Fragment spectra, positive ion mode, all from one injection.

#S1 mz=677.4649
Tall	565.3412 [C35H50O4P+ (C8H16 lost)]
Medium	509.2784 [C31H42O4P+ (C12H24 lost)] 621.4034 [C39H58O4P+ (C4H8 lost)]
Interpretation: Tentative composition C43H66O4P+. Observed at 2784 s.

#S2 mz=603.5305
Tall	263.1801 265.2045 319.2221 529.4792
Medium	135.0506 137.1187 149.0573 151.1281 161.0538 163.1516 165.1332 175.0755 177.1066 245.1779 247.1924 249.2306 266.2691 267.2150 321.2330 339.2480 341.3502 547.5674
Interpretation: The ion is C39H71O4+. A better scan would help confirm this. Observed at 2823 s.

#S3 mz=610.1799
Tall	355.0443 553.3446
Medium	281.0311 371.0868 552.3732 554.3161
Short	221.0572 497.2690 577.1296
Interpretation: Likely siloxane background ion. A better scan would help confirm this. Observed at 2838 s.

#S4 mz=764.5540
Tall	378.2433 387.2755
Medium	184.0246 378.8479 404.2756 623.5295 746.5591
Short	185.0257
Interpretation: The ion is C44H79NO7P+. A better scan would help confirm this. Observed at 2789 s.

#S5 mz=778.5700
Tall	389.3214 390.2529
Medium	392.2750 393.2783 [C27H37O2+] 637.5547 [C43H73O3+ (C2H8NO4P lost)] 760.5668
Short	394.2847
Interpretation: Likely formula C45H80NO7P ([M+H]+, ion C45H81NO7P+). A better scan would help confirm this. Observed at 2833 s.

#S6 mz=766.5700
Tall	625.5526 [C42H73O3+ (C2H8NO4P lost)] 707.5032
Medium	184.0013 723.5019
Short	378.2699 379.2563 708.2047
Interpretation: Tentative composition C44H81NO7P+. A better scan would help confirm this. Observed at 2831 s.

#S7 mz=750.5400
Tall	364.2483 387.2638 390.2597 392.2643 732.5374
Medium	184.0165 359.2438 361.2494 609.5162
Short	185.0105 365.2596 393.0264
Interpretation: The ion is C43H77NO7P+. A better scan would help confirm this. Observed at 2792 s.

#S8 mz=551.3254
Tall	439.2014 [C26H32O4P+ (C8H16 lost)] 495.2633 [C30H40O4P+ (C4H8 lost)]
Medium	383.1387 [C22H24O4P+ (C12H24 lost)]
Short	551.3264 [precursor]
Interpretation: Likely formula C34H47O4P ([M+H]+, ion C34H48O4P+). Observed at 2832 s.
Possible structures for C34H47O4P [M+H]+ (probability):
- bis(2,4-ditert-butylphenyl) phenyl phosphate, CC(C)(C)c1ccc(OP(=O)(Oc2ccccc2)Oc2ccc(C(C)(C)C)cc2C(C)(C)C)c(C(C)(C)C)c1 (0.16)
- CC(C)(C)c1ccc(OP(=O)(Oc2ccc(C(C)(C)C)cc2)Oc2ccc(C(C)(C)C)cc2C(C)(C)C)cc1 (in silico) (0.03)
- not listed (0.81)

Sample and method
Organism: Homo sapiens
MS platform: LTQ Orbitrap Velos
Preparation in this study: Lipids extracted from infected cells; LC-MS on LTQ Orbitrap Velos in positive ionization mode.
Sample: strain: 2B4; method: lipidomics, positive ionization, LTQ Orbitrap Velos; material: cells; dose: MOI 5; time: 72 h post-infection; treatment: icSARS-CoV infection
Data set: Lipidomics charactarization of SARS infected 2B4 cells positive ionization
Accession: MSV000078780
